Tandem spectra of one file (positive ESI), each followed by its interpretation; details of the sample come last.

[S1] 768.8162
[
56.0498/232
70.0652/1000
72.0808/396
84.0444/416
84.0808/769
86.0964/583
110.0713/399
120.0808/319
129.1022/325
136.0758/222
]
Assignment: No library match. No confident formula. Small ions: 136.0758 C8H10NO+, 129.1022 C6H13N2O+, 120.0808 C8H10N+, 110.0713 C5H8N3+, 86.0964 C5H12N+, 84.0808 C5H10N+, 84.0444 C4H6NO+, 72.0808 C4H10N+, 70.0652 C4H8N+, 56.0498 C3H6N+. Possible markers: 136.0758 (tyrosine immonium), 120.0808 (phenylalanine immonium), 110.0713 (histidine immonium). Eluted at 2.5 min.

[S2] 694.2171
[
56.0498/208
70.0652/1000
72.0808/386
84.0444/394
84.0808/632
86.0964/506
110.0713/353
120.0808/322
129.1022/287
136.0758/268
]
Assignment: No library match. No confident formula. Small ions: 136.0758 C8H10NO+, 129.1022 C6H13N2O+, 120.0808 C8H10N+, 110.0713 C5H8N3+, 86.0964 C5H12N+, 84.0808 C5H10N+, 84.0444 C4H6NO+, 72.0808 C4H10N+, 70.0652 C4H8N+, 56.0498 C3H6N+. Possible markers: 136.0758 (tyrosine immonium), 120.0808 (phenylalanine immonium), 110.0713 (histidine immonium). Eluted at 2.5 min.

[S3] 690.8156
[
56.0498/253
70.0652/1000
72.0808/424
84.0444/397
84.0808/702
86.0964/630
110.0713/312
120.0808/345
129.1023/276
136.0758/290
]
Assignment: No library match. No confident formula. Small ions: 136.0758 C8H10NO+, 129.1023 C6H13N2O+, 120.0808 C8H10N+, 110.0713 C5H8N3+, 86.0964 C5H12N+, 84.0808 C5H10N+, 84.0444 C4H6NO+, 72.0808 C4H10N+, 70.0652 C4H8N+, 56.0498 C3H6N+. Possible markers: 136.0758 (tyrosine immonium), 120.0808 (phenylalanine immonium), 110.0713 (histidine immonium). Eluted at 2.5 min.

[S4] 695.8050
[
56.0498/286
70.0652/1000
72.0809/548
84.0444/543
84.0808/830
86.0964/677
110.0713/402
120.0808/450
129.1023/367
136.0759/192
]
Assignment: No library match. No confident formula. Small ions: 136.0759 C8H10NO+, 129.1023 C6H13N2O+, 120.0808 C8H10N+, 110.0713 C5H8N3+, 86.0964 C5H12N+, 84.0808 C5H10N+, 84.0444 C4H6NO+, 72.0809 C4H10N+, 70.0652 C4H8N+, 56.0498 C3H6N+. Possible markers: 136.0759 (tyrosine immonium), 120.0808 (phenylalanine immonium), 110.0713 (histidine immonium). Eluted at 2.5 min.

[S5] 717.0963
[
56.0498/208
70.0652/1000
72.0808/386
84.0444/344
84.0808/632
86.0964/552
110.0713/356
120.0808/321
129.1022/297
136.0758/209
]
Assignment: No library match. No confident formula. Small ions: 136.0758 C8H10NO+, 129.1022 C6H13N2O+, 120.0808 C8H10N+, 110.0713 C5H8N3+, 86.0964 C5H12N+, 84.0808 C5H10N+, 84.0444 C4H6NO+, 72.0808 C4H10N+, 70.0652 C4H8N+, 56.0498 C3H6N+. Possible markers: 136.0758 (tyrosine immonium), 120.0808 (phenylalanine immonium), 110.0713 (histidine immonium). Eluted at 2.5 min.

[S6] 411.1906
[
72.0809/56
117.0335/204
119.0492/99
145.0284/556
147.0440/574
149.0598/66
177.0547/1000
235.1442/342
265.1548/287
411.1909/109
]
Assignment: Likely COc1cc(C=CC(=O)NCCCCNC(=O)C=Cc2ccc(O)cc2)ccc1O (C23H26N2O5, [M+H]+). (p = 0.73). Eluted at 2.5 min.
Possible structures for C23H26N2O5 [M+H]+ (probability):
COc1cc(C=CC(=O)NCCCCNC(=O)C=Cc2ccc(O)cc2)ccc1O 73%
Coumaroyl feruloylputrescine, COc1cc(C=CC(=O)N(CCCCN)C(=O)C=Cc2ccc(O)cc2)ccc1O 4%
not listed 23%
Annotated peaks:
72.0809 = C4H10N+
117.0335 = C8H5O+
119.0492 = C8H7O+ (piece *C=Cc1ccc(O)cc1)
145.0284 = C9H5O2+
147.0440 = C9H7O2+ coumaroyl acylium
149.0598 = C9H9O2+
177.0547 = C10H9O3+ feruloyl acylium
235.1442 = C13H19N2O2+ (piece *NCCCCNC(=O)C=Cc1ccc(O)cc1)
265.1548 = C14H21N2O3+
411.1909 = C23H27N2O5+ (precursor)

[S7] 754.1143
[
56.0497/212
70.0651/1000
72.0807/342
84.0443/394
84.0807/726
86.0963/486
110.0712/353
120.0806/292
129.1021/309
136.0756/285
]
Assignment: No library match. No confident formula. Small ions: 136.0756 C8H10NO+, 129.1021 C6H13N2O+, 120.0806 C8H10N+, 110.0712 C5H8N3+, 86.0963 C5H12N+, 84.0807 C5H10N+, 84.0443 C4H6NO+, 72.0807 C4H10N+, 70.0651 C4H8N+, 56.0497 C3H6N+. Possible markers: 136.0756 (tyrosine immonium), 120.0806 (phenylalanine immonium), 110.0712 (histidine immonium). Eluted at 2.5 min.

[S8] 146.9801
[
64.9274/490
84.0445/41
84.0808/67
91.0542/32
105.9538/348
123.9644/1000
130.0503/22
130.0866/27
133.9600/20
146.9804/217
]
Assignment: Reads as inorganic or metal-containing ion. (p = 0.80). Eluted at 2.5 min.

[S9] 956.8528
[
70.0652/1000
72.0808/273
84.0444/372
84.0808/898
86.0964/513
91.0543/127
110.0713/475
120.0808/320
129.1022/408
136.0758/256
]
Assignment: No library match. No confident formula. Small ions: 136.0758 C8H10NO+, 129.1022 C6H13N2O+, 120.0808 C8H10N+, 110.0713 C5H8N3+, 91.0543 C7H7+, 86.0964 C5H12N+, 84.0808 C5H10N+, 84.0444 C4H6NO+, 72.0808 C4H10N+, 70.0652 C4H8N+. Possible markers: 136.0758 (tyrosine immonium), 120.0808 (phenylalanine immonium), 110.0713 (histidine immonium). Eluted at 2.5 min.

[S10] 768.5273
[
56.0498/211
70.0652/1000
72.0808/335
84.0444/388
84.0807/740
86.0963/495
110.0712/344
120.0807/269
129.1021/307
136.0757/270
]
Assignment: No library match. No confident formula. Small ions: 136.0757 C8H10NO+, 129.1021 C6H13N2O+, 120.0807 C8H10N+, 110.0712 C5H8N3+, 86.0963 C5H12N+, 84.0807 C5H10N+, 84.0444 C4H6NO+, 72.0808 C4H10N+, 70.0652 C4H8N+, 56.0498 C3H6N+. Possible markers: 136.0757 (tyrosine immonium), 120.0807 (phenylalanine immonium), 110.0712 (histidine immonium). Eluted at 2.5 min.

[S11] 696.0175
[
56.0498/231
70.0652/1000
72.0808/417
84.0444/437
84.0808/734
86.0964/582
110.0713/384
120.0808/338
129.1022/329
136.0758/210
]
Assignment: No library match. No confident formula. Small ions: 136.0758 C8H10NO+, 129.1022 C6H13N2O+, 120.0808 C8H10N+, 110.0713 C5H8N3+, 86.0964 C5H12N+, 84.0808 C5H10N+, 84.0444 C4H6NO+, 72.0808 C4H10N+, 70.0652 C4H8N+, 56.0498 C3H6N+. Possible markers: 136.0758 (tyrosine immonium), 120.0808 (phenylalanine immonium), 110.0713 (histidine immonium). Eluted at 2.5 min.

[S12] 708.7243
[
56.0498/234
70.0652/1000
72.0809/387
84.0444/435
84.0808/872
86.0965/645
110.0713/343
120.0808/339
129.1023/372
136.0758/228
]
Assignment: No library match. Tentative formulas, best first: C46H94NO3+ (81% of fragment height). Small ions: 136.0758 C8H10NO+, 129.1023 C6H13N2O+, 120.0808 C8H10N+, 110.0713 C5H8N3+, 86.0965 C5H12N+, 84.0808 C5H10N+, 84.0444 C4H6NO+, 72.0809 C4H10N+, 70.0652 C4H8N+, 56.0498 C3H6N+. Possible markers: 136.0758 (tyrosine immonium), 120.0808 (phenylalanine immonium), 110.0713 (histidine immonium). Eluted at 2.5 min.

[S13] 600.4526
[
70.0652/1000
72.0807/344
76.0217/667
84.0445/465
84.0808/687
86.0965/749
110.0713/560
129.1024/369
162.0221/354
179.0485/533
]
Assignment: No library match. No confident formula. Small ions: 129.1024 C6H13N2O+, 110.0713 C5H8N3+, 86.0965 C5H12N+, 84.0808 C5H10N+, 84.0445 C4H6NO+, 72.0807 C4H10N+, 70.0652 C4H8N+. Possible markers: 110.0713 (histidine immonium), 84.0808 (lysine or pipecolate immonium), 84.0445 (glutamate or glutamine fragment). Eluted at 2.5 min.

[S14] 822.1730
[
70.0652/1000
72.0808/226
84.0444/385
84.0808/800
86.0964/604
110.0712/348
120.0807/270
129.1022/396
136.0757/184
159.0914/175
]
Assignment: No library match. No confident formula. Small ions: 159.0914 C10H11N2+, 136.0757 C8H10NO+, 129.1022 C6H13N2O+, 120.0807 C8H10N+, 110.0712 C5H8N3+, 86.0964 C5H12N+, 84.0808 C5H10N+, 84.0444 C4H6NO+, 72.0808 C4H10N+, 70.0652 C4H8N+. Possible markers: 159.0914 (tryptophan immonium), 136.0757 (tyrosine immonium), 120.0807 (phenylalanine immonium). Eluted at 2.5 min.

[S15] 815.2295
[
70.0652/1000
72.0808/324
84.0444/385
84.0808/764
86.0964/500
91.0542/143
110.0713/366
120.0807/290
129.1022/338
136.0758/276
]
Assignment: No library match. No confident formula. Small ions: 136.0758 C8H10NO+, 129.1022 C6H13N2O+, 120.0807 C8H10N+, 110.0713 C5H8N3+, 91.0542 C7H7+, 86.0964 C5H12N+, 84.0808 C5H10N+, 84.0444 C4H6NO+, 72.0808 C4H10N+, 70.0652 C4H8N+. Possible markers: 136.0758 (tyrosine immonium), 120.0807 (phenylalanine immonium), 110.0713 (histidine immonium). Eluted at 2.5 min.

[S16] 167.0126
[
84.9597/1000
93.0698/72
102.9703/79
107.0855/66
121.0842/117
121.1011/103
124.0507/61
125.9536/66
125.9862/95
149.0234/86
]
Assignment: Reads as inorganic or metal-containing ion. (p = 0.80). Eluted at 2.6 min.

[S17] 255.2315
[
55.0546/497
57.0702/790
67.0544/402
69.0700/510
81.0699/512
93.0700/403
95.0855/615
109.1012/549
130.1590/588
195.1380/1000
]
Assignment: The ion is C16H31O2+. Class: Fatty Acyls. (p = 1.00). Eluted at 2.6 min.
Annotated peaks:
55.0546 = C4H7+
57.0702 = C4H9+
67.0544 = C5H7+
69.0700 = C5H9+
81.0699 = C6H9+
93.0700 = C7H9+
95.0855 = C7H11+
109.1012 = C8H13+

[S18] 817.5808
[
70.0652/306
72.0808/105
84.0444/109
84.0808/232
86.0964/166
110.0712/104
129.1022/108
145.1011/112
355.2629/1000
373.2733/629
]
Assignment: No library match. No confident formula. Small ions: 145.1011 C11H13+, 129.1022 C6H13N2O+, 110.0712 C5H8N3+, 86.0964 C5H12N+, 84.0808 C5H10N+, 84.0444 C4H6NO+, 72.0808 C4H10N+, 70.0652 C4H8N+. Possible markers: 86.0964 (leucine or isoleucine immonium), 84.0808 (lysine or pipecolate immonium), 70.0652 (proline immonium). Eluted at 2.7 min.

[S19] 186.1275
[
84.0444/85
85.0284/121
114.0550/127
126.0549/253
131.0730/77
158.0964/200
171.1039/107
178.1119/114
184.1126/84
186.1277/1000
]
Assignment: Ion formula probably C13H16N+. Eluted at 2.7 min.

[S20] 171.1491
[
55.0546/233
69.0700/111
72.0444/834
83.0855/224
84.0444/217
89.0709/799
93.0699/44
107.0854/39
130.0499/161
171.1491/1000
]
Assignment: Ion C9H19N2O+, likely [M+H]+ of C9H18N2O; structure open. (p = 0.90). Eluted at 2.8 min.
Possible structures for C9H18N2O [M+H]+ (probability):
3-Cyclohexyl-1,1-dimethylurea, CN(C)C(=O)NC1CCCCC1 32%
not listed 68%
Annotated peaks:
55.0546 = C4H7+
69.0700 = C5H9+
72.0444 = C3H6NO+
83.0855 = C6H11+
84.0444 = C4H6NO+
89.0709 = C3H9N2O+
93.0699 = C7H9+
107.0854 = C8H11+
171.1491 = C9H19N2O+ (precursor)

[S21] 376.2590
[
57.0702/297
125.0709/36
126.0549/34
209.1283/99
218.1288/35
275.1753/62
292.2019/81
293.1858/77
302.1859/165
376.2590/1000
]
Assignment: Likely CC(C)(C)C(=O)Nc1cc(NC(=O)C(C)(C)C)cc(NC(=O)C(C)(C)C)c1 (C21H33N3O3, [M+H]+). Class: Benzene and substituted derivatives. (p = 0.75). Eluted at 2.8 min.
Possible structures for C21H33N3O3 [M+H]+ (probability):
CC(C)(C)C(=O)Nc1cc(NC(=O)C(C)(C)C)cc(NC(=O)C(C)(C)C)c1 75%
not listed 25%
Annotated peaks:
57.0702 = C4H9+ (piece *C(C)(C)C)
125.0709 = C6H9N2O+
126.0549 = C6H8NO2+
209.1283 = C11H17N2O2+
218.1288 = C12H16N3O+
275.1753 = C16H23N2O2+ (piece *c1cc(NC(=O)C(C)(C)C)cc(NC(=O)C(C)(C)C)c1)
292.2019 = C16H26N3O2+ (piece *Nc1cc(NC(=O)C(C)(C)C)cc(NC(=O)C(C)(C)C)c1)
293.1858 = C16H25N2O3+
302.1859 = C17H24N3O2+
376.2590 = C21H34N3O3+ (precursor)

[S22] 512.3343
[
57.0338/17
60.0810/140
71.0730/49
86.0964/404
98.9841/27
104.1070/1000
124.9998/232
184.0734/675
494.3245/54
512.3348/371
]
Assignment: Tentatively the lipid LPC 16:0;O (C24H50NO8P, [M+H]+). (p = 0.98). Eluted at 2.8 min.
Annotated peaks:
60.0810 = C3H10N+
86.0964 = C5H12N+
104.1070 = C5H14NO+
124.9998 = C2H6O4P+
184.0734 = C5H15NO4P+
494.3245 = C24H49NO7P+
512.3348 = C24H51NO8P+ (precursor)

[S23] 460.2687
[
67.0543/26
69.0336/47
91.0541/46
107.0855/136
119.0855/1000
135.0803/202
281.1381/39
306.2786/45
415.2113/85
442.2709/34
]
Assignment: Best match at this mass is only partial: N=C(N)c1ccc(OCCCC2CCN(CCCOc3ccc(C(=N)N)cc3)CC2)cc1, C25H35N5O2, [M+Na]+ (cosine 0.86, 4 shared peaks). Tentative formulas, best first: C26H38NO6+ (96% of fragment height). If C26H38NO6+: fragment formulas: 415.2113 C24H31O6+, 135.0803 C9H11O+, 119.0855 C9H11+, 107.0855 C8H11+, 91.0541 C7H7+, 69.0336 C4H5O+. Eluted at 2.8 min.

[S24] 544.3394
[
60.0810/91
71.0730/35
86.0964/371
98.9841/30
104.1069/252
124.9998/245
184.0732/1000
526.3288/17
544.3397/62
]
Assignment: Ion formula probably C26H52NNaO7P+. This ion alone may not settle the call. (p = 0.90). Eluted at 2.9 min.
Annotated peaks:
60.0810 = C3H10N+
86.0964 = C5H12N+
104.1069 = C5H14NO+
544.3397 = C26H52NNaO7P+ (precursor)

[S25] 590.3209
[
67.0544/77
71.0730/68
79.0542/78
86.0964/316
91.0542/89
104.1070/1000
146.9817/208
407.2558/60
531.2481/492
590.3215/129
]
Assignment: Tentatively the lipid LPC 22:6 (C30H50NO7P, [M+Na]+). (p = 0.70). Eluted at 2.9 min.
Annotated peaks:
67.0544 = C5H7+
79.0542 = C6H7+
86.0964 = C5H12N+
91.0542 = C7H7+
104.1070 = C5H14NO+
146.9817 = C2H5NaO4P+
531.2481 = C27H41NaO7P+
590.3215 = C30H50NNaO7P+ (precursor)

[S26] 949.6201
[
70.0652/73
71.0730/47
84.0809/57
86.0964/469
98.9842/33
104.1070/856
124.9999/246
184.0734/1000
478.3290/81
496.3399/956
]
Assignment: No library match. No confident formula. Small ions: 104.1070 C5H14NO+, 86.0964 C5H12N+, 84.0809 C5H10N+, 70.0652 C4H8N+. Possible markers: 104.1070 (choline). Eluted at 2.9 min.

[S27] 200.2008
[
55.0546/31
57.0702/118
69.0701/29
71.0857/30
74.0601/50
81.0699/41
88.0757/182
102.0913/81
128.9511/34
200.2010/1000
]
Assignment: [M+H]+ of C12H25NO; probably Dodecanamide, CCCCCCCCCCCC(N)=O or a near isomer. (p = 0.74). Eluted at 2.9 min.
Possible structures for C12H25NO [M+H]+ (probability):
Dodecanamide, CCCCCCCCCCCC(N)=O 74%
not listed 26%
Annotated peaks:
55.0546 = C4H7+
57.0702 = C4H9+
69.0701 = C5H9+
71.0857 = C5H11+
74.0601 = C3H8NO+
81.0699 = C6H9+
88.0757 = C4H10NO+
102.0913 = C5H12NO+
200.2010 = C12H26NO+ (precursor)

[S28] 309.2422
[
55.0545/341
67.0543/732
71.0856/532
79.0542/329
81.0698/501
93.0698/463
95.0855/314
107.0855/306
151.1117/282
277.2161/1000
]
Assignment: Tentatively the lipid FA 18:3;O methyl ester (C19H32O3, [M+H]+). (p = 0.63). Eluted at 3.0 min.
Annotated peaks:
55.0545 = C4H7+
67.0543 = C5H7+
71.0856 = C5H11+
79.0542 = C6H7+
81.0698 = C6H9+
93.0698 = C7H9+
95.0855 = C7H11+
107.0855 = C8H11+
151.1117 = C10H15O+
277.2161 = C18H29O2+

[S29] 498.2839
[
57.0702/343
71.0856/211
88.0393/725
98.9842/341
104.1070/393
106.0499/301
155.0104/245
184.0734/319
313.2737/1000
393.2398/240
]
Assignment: Probably LPS 16:0, C22H44NO9P, as [M+H]+. (p = 0.81). Eluted at 3.0 min.
Annotated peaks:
57.0702 = C4H9+
71.0856 = C5H11+
88.0393 = C3H6NO2+
98.9842 = H4O4P+
104.1070 = C5H14NO+
106.0499 = C3H8NO3+
155.0104 = C3H8O5P+
184.0734 = C5H15NO4P+
313.2737 = C19H37O3+
393.2398 = C19H38O6P+

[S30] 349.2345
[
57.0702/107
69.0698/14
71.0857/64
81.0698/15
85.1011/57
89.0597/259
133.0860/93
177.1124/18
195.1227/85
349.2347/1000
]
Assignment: Ion C19H34NaO4+, likely [M+Na]+ of C19H34O4; structure open. (p = 0.76). Eluted at 3.0 min.
Annotated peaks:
57.0702 = C4H9+
69.0698 = C5H9+
71.0857 = C5H11+
81.0698 = C6H9+
85.1011 = C6H13+
349.2347 = C19H34NaO4+ (precursor)

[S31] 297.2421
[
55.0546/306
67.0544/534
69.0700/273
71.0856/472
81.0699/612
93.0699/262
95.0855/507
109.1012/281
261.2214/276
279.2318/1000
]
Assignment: Tentatively the lipid FA 18:2;O (C18H32O3, [M+H]+). (p = 0.59). Eluted at 3.1 min.
Annotated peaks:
55.0546 = C4H7+
67.0544 = C5H7+
69.0700 = C5H9+
71.0856 = C5H11+
81.0699 = C6H9+
93.0699 = C7H9+
95.0855 = C7H11+
109.1012 = C8H13+
261.2214 = C18H29O+
279.2318 = C18H31O2+

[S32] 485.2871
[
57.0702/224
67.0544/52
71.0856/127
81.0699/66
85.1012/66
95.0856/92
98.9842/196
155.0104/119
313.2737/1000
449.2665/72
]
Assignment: Tentatively the lipid LPG 16:0 (C22H45O9P, [M+H]+). (p = 0.67). Eluted at 3.1 min.
Annotated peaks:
57.0702 = C4H9+
67.0544 = C5H7+
71.0856 = C5H11+
81.0699 = C6H9+
85.1012 = C6H13+
95.0856 = C7H11+
98.9842 = H4O4P+
155.0104 = C3H8O5P+
313.2737 = C19H37O3+
449.2665 = C22H42O7P+

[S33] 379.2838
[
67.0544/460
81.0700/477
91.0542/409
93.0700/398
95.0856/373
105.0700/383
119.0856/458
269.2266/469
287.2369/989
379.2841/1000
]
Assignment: Ion C23H39O4+, likely [M+H]+ of C23H38O4; structure open. (p = 0.86). Eluted at 3.1 min.
Annotated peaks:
67.0544 = C5H7+
81.0700 = C6H9+
91.0542 = C7H7+
93.0700 = C7H9+
95.0856 = C7H11+
105.0700 = C8H9+
119.0856 = C9H11+
269.2266 = C20H29+
287.2369 = C20H31O+
379.2841 = C23H39O4+ (precursor)

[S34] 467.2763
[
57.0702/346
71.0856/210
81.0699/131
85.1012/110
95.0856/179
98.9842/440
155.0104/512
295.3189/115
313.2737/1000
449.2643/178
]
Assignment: Ion formula probably C22H44O8P+. (p = 0.68). Eluted at 3.1 min.
Annotated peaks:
57.0702 = C4H9+
71.0856 = C5H11+
81.0699 = C6H9+
85.1012 = C6H13+
95.0856 = C7H11+
98.9842 = H4O4P+
155.0104 = C3H8O5P+
313.2737 = C19H37O3+

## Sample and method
Sample origin: Mus musculus
MS platform: Q Exactive
Preparation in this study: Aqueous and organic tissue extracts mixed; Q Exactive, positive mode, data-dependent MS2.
Run details: method: Q Exactive, positive mode, ddMS2; extract: aqueous and organic extracts mixed; material: oesophagus tissue
Study: Mice GIMap Oesophagus Positive
